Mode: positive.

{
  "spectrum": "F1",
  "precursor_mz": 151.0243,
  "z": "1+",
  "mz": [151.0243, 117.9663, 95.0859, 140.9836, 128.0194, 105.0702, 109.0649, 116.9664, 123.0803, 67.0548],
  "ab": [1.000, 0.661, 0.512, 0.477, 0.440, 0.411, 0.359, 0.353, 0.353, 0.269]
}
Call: Not annotated. RT = 0.3 min

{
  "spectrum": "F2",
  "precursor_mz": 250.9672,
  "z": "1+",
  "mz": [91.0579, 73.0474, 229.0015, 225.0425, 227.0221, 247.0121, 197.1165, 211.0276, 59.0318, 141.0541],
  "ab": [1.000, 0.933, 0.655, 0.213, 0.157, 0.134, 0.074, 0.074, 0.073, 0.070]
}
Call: Reads as metal adduct ion. RT = 0.3 min

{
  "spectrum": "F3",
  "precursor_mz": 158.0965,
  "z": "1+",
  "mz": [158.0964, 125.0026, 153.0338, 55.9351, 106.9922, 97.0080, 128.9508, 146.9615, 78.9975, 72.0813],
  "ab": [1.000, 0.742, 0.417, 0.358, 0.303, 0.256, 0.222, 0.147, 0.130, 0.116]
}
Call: Unassigned. RT = 0.3 min

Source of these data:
Mass spectrometer: Q Exactive HF
Preparation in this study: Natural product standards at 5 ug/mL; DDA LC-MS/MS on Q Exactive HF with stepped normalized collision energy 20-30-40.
Study design: Test data set of natural product standards analysed by DDA LC-MS/MS for a mass spectrometry seminar. Runs are replicate injections at one concentration with stepped collision energy.
Dose: 5 ug/mL
Run type: standard
Material: natural product standards
Method: DDA, stepped NCE 20-30-40, Q Exactive HF
Dataset: CMFI Mass Spec Seminar Test Data
MassIVE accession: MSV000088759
